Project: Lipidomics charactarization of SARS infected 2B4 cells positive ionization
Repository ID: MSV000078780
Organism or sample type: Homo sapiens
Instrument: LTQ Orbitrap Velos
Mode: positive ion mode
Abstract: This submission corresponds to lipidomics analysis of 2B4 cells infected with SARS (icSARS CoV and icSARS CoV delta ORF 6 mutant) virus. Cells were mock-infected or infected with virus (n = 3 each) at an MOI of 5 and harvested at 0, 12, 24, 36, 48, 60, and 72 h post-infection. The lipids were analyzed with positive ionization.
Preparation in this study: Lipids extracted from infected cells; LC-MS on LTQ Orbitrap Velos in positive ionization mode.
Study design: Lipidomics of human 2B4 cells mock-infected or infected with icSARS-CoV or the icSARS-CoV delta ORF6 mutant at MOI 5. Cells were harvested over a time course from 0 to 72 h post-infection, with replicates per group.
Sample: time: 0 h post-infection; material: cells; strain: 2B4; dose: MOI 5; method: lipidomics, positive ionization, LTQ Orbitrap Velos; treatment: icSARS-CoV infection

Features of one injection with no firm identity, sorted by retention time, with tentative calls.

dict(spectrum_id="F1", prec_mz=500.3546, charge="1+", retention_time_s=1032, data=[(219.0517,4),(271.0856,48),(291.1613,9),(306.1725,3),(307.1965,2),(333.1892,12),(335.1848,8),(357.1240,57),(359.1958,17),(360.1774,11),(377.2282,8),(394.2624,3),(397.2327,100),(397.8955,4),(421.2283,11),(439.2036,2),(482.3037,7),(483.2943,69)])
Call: Best ion formula, uncertain: C27H50NO7+. This scan alone may not settle the call. Some main peaks are unassigned, so the spectrum may be mixed.

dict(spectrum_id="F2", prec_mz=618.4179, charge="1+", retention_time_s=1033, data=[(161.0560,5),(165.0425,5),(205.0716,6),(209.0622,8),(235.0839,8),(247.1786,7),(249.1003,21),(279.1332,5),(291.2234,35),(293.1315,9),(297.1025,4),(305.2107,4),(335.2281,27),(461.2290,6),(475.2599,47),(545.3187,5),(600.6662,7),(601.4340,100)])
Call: Best ion formula, uncertain: C32H60NO10+. This scan alone may not settle the call. Some main peaks are unassigned, so the spectrum may be mixed.

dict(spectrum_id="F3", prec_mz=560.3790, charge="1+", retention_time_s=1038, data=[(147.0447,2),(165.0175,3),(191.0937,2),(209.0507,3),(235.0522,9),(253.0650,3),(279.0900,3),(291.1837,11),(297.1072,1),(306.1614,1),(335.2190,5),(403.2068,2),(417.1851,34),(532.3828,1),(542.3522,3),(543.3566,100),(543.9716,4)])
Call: Best ion formula, uncertain: C29H54NO9+. This scan alone may not settle the call.

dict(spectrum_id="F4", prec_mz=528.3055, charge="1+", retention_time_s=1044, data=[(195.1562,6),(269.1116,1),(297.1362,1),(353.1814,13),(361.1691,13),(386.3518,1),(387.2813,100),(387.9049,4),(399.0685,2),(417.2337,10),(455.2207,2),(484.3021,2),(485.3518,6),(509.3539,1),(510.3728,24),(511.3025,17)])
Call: Best ion formula, uncertain: C27H47NO7P+.

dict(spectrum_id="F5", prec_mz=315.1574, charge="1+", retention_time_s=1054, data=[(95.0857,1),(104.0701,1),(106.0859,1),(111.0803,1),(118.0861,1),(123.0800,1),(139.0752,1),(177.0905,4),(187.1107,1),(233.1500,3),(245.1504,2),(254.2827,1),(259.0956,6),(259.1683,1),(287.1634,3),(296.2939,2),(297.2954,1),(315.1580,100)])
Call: Best ion formula, uncertain: C19H23O4+. This scan alone may not settle the call. (p = 0.83).
Peaks: 95.0857 = C7H11+ | 111.0803 = C7H11O+ | 123.0800 = C8H11O+ (loss of C11H12O3) | 139.0752 = C8H11O2+ (loss of C11H12O2) | 177.0905 = C11H13O2+ (loss of C8H10O2) | 187.1107 = C13H15O+ (loss of C6H8O3) | 259.0956 = C15H15O4+ (loss of C4H8) | 259.1683 = C17H23O2+ (loss of C2O2) | 287.1634 = C18H23O3+ (loss of CO) | 315.1580 = C19H23O4+ (precursor)

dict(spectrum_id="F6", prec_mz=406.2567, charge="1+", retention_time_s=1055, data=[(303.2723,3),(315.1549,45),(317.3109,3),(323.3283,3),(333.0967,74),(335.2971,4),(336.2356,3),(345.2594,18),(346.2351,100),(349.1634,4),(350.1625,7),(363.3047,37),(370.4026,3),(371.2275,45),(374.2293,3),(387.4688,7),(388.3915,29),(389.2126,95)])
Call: Best ion formula, uncertain: C23H36NO5+. Some main peaks are unassigned, so the spectrum may be mixed.

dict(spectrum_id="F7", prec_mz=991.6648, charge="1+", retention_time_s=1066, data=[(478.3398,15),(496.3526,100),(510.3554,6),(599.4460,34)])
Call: Best ion formula, uncertain: C48H101N2O14P2+. This scan alone may not settle the call. (p = 0.81).
Peaks: 496.3526 = C28H51NO4P+

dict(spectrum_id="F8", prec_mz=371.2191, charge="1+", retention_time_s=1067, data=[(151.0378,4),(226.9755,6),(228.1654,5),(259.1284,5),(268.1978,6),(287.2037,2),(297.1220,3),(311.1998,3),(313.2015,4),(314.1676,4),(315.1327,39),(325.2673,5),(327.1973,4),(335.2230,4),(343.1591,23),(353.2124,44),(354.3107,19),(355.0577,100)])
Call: Best ion formula, uncertain: C23H31O4+. This scan alone may not settle the call. Some main peaks are unassigned, so the spectrum may be mixed.

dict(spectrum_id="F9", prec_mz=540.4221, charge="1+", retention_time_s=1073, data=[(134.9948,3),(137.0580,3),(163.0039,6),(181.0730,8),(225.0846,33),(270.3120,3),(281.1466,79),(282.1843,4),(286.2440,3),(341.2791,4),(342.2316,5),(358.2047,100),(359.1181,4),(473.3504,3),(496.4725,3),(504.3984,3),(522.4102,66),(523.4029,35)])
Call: The ion is C31H58NO6+. This scan alone may not settle the call. Some main peaks are unassigned, so the spectrum may be mixed.

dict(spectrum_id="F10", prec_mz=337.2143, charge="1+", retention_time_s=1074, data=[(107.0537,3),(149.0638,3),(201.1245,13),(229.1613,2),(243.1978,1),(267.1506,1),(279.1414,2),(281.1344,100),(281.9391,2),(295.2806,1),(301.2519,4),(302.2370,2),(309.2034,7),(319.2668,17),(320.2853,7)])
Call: Best ion formula, uncertain: C23H29O2+. Another ion of the same compound would help confirm this. Some main peaks are unassigned, so the spectrum may be mixed.

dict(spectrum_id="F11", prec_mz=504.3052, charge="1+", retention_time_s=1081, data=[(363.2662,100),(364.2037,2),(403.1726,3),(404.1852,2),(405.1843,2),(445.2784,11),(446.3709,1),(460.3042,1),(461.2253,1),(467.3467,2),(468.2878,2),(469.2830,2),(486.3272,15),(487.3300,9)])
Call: Tentatively the lipid LPE 20:3 (C25H46NO7P, [M+H]+). This scan alone may not settle the call. (p = 0.60)

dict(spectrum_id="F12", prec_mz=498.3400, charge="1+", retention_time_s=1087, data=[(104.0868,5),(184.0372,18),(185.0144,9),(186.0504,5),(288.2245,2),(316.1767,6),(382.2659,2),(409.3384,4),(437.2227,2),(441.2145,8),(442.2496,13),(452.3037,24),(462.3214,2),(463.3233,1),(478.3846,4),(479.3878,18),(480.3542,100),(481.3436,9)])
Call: Best ion formula, uncertain: C27H48NO7+. This scan alone may not settle the call. Some main peaks are unassigned, so the spectrum may be mixed.

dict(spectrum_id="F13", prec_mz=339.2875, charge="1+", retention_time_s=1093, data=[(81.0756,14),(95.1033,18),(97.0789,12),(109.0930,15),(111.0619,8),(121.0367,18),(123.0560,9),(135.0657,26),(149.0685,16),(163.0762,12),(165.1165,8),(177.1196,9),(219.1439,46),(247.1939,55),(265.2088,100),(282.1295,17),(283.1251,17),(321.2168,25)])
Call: The ion is C21H39O3+. This scan alone may not settle the call. Some main peaks are unassigned, so the spectrum may be mixed.

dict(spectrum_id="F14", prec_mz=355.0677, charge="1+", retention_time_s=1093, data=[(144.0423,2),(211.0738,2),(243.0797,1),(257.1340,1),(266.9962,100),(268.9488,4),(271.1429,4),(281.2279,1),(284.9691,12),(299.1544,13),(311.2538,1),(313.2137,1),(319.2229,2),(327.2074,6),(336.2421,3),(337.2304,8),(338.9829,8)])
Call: Likely siloxane background ion. This scan alone may not settle the call. (p = 0.93)

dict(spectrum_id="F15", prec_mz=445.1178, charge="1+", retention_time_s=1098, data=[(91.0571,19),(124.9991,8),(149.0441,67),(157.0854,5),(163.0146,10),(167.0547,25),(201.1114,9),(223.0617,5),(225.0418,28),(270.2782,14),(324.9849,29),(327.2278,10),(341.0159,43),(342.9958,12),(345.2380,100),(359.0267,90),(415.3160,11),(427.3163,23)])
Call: Likely siloxane background ion. (p = 0.95)

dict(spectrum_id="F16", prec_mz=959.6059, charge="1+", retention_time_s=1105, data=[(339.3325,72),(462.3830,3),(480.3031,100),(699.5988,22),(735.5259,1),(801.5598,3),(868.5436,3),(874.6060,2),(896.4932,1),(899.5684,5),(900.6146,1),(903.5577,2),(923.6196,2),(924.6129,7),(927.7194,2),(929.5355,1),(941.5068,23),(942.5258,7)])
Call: Probably LPE 18:1, C23H46NO7P, as [2M+H]+. Another ion of the same compound would help confirm this. (p = 0.79)

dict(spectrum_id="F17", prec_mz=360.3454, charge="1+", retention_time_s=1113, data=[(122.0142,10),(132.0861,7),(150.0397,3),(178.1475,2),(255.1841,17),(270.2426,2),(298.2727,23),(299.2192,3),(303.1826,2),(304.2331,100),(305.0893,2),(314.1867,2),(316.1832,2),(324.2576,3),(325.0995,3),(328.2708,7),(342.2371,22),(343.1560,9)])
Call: Best ion formula, uncertain: C21H46NO3+. This scan alone may not settle the call. Some main peaks are unassigned, so the spectrum may be mixed.

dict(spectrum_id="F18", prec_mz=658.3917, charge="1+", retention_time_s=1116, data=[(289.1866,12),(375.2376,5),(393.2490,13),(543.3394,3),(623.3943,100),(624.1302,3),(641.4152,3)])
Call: The ion is C37H56NO9+. This scan alone may not settle the call. Some main peaks are unassigned, so the spectrum may be mixed.

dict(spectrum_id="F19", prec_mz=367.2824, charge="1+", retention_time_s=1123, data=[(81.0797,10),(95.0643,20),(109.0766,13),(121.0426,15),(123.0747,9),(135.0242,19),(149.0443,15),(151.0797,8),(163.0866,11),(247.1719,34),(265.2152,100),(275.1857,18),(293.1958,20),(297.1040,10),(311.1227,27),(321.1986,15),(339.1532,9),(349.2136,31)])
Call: Best ion formula, uncertain: C22H39O4+. Some main peaks are unassigned, so the spectrum may be mixed.

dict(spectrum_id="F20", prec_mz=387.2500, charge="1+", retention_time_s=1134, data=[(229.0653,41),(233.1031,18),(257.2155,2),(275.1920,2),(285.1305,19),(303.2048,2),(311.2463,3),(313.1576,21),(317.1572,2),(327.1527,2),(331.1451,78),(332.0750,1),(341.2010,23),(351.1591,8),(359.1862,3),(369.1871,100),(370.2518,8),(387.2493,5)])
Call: Best ion formula, uncertain: C24H35O4+. This scan alone may not settle the call. Some main peaks are unassigned, so the spectrum may be mixed.

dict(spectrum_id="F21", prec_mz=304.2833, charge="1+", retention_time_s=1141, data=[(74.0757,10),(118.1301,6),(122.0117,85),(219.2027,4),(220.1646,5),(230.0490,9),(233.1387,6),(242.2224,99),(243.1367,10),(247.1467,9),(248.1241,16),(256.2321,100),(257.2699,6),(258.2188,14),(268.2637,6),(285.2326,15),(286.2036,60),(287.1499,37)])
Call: Best ion formula, uncertain: C17H38NO3+. This scan alone may not settle the call. Some main peaks are unassigned, so the spectrum may be mixed.

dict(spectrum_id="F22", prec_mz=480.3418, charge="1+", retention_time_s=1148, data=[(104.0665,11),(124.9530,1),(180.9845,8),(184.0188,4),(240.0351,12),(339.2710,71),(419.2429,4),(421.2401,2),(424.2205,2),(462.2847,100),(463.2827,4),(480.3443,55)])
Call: The ion is C24H51NO6P+. This scan alone may not settle the call.

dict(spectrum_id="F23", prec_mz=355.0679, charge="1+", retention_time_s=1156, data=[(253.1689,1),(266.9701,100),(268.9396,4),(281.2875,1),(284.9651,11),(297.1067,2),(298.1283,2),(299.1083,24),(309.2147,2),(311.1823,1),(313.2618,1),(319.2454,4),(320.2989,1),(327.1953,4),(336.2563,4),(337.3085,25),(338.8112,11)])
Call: Likely siloxane background ion. This scan alone may not settle the call. (p = 0.93)

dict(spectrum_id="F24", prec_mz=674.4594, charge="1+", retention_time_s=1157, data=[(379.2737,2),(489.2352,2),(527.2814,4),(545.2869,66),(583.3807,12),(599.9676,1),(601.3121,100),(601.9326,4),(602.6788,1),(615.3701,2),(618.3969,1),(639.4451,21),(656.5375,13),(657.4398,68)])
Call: Best ion formula, uncertain: C39H64NO8+. This scan alone may not settle the call. Some main peaks are unassigned, so the spectrum may be mixed.

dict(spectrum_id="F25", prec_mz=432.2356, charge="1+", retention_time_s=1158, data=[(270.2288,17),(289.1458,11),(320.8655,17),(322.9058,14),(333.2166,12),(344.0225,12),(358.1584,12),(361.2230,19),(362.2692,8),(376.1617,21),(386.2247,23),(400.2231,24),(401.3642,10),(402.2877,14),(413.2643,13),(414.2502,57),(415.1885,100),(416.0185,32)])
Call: Best ion formula, uncertain: C24H34NO6+. This scan alone may not settle the call. Some main peaks are unassigned, so the spectrum may be mixed.
